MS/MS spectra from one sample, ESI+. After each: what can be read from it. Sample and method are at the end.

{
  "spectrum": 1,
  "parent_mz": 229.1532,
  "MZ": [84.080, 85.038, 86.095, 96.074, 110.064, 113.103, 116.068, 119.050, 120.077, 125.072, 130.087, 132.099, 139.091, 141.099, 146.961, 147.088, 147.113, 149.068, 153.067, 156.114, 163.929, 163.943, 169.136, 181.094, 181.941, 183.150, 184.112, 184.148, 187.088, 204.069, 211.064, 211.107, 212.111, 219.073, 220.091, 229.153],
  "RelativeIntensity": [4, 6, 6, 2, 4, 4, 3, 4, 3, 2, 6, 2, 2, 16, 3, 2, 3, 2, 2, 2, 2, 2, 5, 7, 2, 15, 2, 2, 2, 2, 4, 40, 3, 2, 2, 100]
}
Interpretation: The ion is C11H21N2O3+. This scan alone may not settle the call. Eluted at 42 s.

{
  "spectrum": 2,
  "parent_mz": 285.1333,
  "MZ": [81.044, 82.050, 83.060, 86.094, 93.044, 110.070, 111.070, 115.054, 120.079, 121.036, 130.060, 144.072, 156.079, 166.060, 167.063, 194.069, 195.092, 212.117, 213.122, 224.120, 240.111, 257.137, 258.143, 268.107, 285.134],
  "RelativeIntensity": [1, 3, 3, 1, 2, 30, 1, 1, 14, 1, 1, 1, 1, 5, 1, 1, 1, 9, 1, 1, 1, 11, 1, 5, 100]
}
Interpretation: Main product ions: 257.137 C14H17N4O+, 120.079 C8H10N+, 110.070 C5H8N3+. Tentative composition C15H17N4O2+. Confidence 0.68. Eluted at 52 s.
Candidates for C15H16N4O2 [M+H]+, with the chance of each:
0.10 CYCLO(-HIS-PHE), O=C1NC(Cc2cnc[nH]2)C(=O)NC1Cc1ccccc1
0.90 something else

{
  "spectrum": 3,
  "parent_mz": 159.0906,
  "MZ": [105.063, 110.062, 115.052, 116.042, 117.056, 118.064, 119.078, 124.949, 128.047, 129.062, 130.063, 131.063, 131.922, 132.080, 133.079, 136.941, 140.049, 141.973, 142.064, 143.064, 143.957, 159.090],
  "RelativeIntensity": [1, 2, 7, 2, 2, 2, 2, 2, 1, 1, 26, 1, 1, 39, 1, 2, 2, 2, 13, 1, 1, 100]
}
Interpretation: C10H11N2+; most likely C10H10N2 as [M+H]+. No structure assigned. Confidence 0.79. Eluted at 56 s.
Candidates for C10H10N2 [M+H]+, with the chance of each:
0.15 1,2,3,4-tetrahydropyrrolo[2,3-b]indole, c1ccc2c3c([nH]c2c1)NCC3
0.85 something else

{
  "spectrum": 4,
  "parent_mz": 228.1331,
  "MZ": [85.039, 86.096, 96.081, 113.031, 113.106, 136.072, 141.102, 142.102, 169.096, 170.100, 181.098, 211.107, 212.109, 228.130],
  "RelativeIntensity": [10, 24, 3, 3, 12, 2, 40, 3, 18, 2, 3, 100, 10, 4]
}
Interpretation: C10H18N3O3+; most likely C10H17N3O3 as [M+H]+. No structure assigned. Class: Carboxylic acids and derivatives. Confidence 0.88. Eluted at 43 s.
Candidates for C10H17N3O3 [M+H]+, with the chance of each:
0.39 Cordycedipeptide A, CCC(C)C1NC(=O)C(CC(N)=O)NC1=O
0.20 CC(C)CC1NC(=O)C(CC(N)=O)NC1=O
0.41 something else

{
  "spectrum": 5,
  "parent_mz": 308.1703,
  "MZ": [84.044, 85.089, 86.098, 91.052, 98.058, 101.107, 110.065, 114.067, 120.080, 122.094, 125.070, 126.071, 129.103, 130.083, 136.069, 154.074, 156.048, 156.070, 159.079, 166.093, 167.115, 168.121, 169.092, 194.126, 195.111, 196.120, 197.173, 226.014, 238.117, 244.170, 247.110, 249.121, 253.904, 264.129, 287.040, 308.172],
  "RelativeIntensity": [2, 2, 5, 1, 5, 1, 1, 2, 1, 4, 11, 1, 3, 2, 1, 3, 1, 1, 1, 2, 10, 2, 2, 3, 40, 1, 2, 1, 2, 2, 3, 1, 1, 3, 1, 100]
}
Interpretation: Peaks explained: 195.111 C10H15N2O2+, 194.126 C10H16N3O+, 167.115 C9H15N2O+, 129.103 C6H13N2O+, 125.070 C6H9N2O+, 122.094 C8H12N+. C14H22N5O3+; most likely C14H21N5O3 as [M+H]+. No structure assigned. Confidence 0.77. Eluted at 36 s.

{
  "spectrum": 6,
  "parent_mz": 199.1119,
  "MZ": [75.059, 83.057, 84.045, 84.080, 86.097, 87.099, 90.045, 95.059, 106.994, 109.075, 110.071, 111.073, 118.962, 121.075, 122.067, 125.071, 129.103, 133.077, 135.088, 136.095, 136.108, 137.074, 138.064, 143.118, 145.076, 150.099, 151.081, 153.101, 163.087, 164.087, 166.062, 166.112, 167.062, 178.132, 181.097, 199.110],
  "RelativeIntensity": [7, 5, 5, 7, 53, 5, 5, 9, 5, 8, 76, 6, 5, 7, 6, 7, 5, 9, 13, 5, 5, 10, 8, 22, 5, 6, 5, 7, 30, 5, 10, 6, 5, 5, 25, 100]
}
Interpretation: Unknown. Eluted at 33 s.

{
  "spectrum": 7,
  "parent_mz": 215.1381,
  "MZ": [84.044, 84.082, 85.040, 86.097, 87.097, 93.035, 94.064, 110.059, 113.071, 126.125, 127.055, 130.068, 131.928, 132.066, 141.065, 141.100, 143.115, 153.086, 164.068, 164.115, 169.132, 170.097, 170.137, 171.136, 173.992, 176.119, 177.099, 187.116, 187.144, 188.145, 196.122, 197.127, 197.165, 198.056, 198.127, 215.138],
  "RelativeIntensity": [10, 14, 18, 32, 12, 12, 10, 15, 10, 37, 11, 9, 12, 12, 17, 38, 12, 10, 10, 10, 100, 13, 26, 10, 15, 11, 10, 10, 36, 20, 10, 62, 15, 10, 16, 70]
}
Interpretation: Tentative composition C10H19N2O3+. Confidence 0.61. Eluted at 49 s.

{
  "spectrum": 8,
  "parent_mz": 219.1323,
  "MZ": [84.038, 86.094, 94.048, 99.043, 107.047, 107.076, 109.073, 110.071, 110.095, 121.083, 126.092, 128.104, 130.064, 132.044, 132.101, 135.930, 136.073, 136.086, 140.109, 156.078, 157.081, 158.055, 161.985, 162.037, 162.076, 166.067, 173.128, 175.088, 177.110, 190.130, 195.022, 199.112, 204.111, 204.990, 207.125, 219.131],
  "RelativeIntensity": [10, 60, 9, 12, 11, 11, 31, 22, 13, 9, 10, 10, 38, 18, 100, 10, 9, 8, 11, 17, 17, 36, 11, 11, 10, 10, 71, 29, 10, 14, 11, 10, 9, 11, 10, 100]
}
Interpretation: Fragments: 173.128 C8H17N2O2+, 132.101 C6H14NO2+, 130.064 C9H8N+, 110.095 C7H12N+, 99.043 C5H7O2+, 86.094 C5H12N+. [M+H]+ of C9H18N2O4; a weak lead is Serylleucine, CC(C)CC(NC(=O)C(N)CO)C(=O)O or something close to it. Class: Carboxylic acids and derivatives. Confidence 0.55. Eluted at 37 s.
Candidates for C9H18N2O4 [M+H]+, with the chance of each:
0.22 Serylleucine, CC(C)CC(NC(=O)C(N)CO)C(=O)O
0.05 Ser-Ile, CCC(C)C(NC(=O)C(N)CO)C(=O)O
0.73 something else

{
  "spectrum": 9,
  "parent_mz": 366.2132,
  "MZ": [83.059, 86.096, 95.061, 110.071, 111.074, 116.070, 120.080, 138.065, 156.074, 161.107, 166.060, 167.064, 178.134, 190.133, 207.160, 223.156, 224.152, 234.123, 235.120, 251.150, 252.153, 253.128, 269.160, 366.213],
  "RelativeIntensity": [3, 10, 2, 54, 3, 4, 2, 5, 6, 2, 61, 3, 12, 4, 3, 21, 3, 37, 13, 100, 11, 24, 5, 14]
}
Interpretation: [M+H]+ of C17H27N5O4; a weak lead is CC(C)CC(N)C(=O)NC(Cc1cnc[nH]1)C(=O)N1CCCC1C(=O)O or something close to it. Confidence 0.52. Eluted at 32 s.
Candidates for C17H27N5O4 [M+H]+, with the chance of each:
0.39 CC(C)CC(N)C(=O)NC(Cc1cnc[nH]1)C(=O)N1CCCC1C(=O)O
0.17 CCC(C)C(N)C(=O)NC(Cc1cnc[nH]1)C(=O)N1CCCC1C(=O)O
0.44 something else

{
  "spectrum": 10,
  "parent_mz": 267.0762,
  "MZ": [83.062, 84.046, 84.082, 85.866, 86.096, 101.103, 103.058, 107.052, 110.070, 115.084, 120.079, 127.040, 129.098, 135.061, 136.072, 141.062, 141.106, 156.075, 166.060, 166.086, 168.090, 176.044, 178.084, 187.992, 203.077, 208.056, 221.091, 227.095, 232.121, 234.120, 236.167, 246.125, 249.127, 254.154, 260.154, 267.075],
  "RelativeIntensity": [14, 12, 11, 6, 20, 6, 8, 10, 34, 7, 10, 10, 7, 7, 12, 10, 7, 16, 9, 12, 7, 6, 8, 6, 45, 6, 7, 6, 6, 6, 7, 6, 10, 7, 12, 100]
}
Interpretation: Tentative composition C10H16N2NaO3S+. This ion alone may not settle the call. Confidence 0.71. Eluted at 35 s.

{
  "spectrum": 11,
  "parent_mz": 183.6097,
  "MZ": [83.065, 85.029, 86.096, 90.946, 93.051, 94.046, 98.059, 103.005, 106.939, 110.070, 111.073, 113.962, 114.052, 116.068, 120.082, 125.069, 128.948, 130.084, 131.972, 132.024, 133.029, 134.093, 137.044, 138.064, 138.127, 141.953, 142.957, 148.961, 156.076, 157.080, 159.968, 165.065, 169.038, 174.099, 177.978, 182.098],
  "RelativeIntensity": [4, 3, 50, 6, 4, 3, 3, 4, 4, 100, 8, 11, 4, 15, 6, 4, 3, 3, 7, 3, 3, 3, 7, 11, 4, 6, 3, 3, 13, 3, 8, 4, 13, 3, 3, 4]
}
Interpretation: Not annotated. Eluted at 35 s.

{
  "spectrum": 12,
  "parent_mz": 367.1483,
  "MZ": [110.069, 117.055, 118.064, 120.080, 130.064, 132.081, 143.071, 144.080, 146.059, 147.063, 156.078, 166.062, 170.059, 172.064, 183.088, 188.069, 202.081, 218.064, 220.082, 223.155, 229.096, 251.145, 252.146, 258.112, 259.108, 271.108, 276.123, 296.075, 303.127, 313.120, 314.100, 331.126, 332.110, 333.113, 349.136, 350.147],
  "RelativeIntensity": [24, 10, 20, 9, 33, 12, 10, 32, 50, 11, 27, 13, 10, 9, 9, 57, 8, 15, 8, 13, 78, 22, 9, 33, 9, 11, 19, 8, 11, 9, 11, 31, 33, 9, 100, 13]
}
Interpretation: [M+H]+ of C17H22N2O7; a weak lead is 1-beta-D-Glucopyranosyl-L-tryptophan, NC(Cc1cn(C2OC(CO)C(O)C(O)C2O)c2ccccc12)C(=O)O or something close to it. Confidence 0.66. Eluted at 53 s.
Candidates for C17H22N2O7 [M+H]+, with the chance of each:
0.16 1-beta-D-Glucopyranosyl-L-tryptophan, NC(Cc1cn(C2OC(CO)C(O)C(O)C2O)c2ccccc12)C(=O)O
0.04 Tryptophan 2-C-mannoside, NC(Cc1c(C2OC(CO)C(O)C(O)C2O)[nH]c2ccccc12)C(=O)O
0.80 something else

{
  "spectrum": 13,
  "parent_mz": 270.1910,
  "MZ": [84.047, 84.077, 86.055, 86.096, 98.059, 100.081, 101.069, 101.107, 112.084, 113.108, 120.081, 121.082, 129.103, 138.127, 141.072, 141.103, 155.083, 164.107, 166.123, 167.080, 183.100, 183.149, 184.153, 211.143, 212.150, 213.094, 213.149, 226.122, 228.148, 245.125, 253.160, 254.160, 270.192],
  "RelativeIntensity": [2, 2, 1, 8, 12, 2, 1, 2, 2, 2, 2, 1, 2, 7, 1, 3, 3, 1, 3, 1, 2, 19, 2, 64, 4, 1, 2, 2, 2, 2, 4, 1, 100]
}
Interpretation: Main product ions: 211.143 C11H19N2O2+, 183.149 C10H19N2O+, 98.059 C5H8NO+, 86.096 C5H12N+. [M+H]+ of C12H23N5O2; a weak lead is cyclo(L-Leu-Arg), CC(C)CC1NC(=O)C(CCCNC(=N)N)NC1=O or something close to it. Class: Carboxylic acids and derivatives. Confidence 0.52. Eluted at 48 s.
Candidates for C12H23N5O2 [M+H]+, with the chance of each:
0.44 cyclo(L-Leu-Arg), CC(C)CC1NC(=O)C(CCCNC(=N)N)NC1=O
0.07 CCC(C)C1NC(=O)C(CCCNC(=N)N)NC1=O (in silico)
0.49 something else

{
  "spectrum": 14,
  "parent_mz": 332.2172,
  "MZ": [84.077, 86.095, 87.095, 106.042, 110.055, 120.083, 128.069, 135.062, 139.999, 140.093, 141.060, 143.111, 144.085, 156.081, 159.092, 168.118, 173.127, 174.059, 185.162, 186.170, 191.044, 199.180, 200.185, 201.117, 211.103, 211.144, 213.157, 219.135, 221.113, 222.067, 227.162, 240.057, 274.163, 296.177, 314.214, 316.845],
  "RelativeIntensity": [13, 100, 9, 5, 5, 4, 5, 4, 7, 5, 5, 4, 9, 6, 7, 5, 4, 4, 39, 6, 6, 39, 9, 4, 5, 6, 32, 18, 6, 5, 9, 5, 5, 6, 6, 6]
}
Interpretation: C15H30N3O5+; most likely C15H29N3O5 as [M+H]+. No structure assigned. This scan alone may not settle the call. Confidence 0.92. Eluted at 52 s.

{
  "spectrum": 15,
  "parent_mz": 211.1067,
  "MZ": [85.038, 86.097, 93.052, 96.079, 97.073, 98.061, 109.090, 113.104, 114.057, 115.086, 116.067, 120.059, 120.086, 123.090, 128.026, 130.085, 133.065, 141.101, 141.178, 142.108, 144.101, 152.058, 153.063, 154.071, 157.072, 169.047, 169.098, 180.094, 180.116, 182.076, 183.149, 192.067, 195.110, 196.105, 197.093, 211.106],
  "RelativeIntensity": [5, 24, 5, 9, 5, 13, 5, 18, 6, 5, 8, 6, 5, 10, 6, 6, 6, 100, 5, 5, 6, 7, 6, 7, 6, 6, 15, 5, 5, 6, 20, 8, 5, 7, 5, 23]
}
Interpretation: The ion is C10H15N2O3+. This scan alone may not settle the call. Confidence 0.97. Eluted at 47 s.
Candidates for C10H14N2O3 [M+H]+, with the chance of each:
0.11 1-acetyl-3-(2-methylpropylidene)piperazine-2,5-dione, CC(=O)N1CC(=O)NC(=CC(C)C)C1=O
0.89 something else

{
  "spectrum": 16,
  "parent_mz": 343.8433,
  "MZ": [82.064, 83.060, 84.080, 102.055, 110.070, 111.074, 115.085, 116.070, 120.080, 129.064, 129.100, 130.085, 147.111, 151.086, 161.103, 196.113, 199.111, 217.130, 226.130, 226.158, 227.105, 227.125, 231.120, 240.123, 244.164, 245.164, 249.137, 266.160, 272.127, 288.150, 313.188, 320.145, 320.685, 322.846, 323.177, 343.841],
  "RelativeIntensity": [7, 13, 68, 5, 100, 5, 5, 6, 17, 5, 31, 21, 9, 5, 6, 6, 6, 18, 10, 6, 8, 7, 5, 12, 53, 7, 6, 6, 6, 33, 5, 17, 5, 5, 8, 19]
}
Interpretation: Low-mass fragments fit 116.070 C5H10NO2+, 84.080 C5H10N+, 83.060 C4H7N2+. Possible markers: 84.080 (lysine or pipecolate immonium). Eluted at 48 s.

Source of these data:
Source given for the study: Escherichia coli
Instrument: maXis 4G
This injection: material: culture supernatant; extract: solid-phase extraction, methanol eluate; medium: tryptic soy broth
Project: AMG Bloom Attack
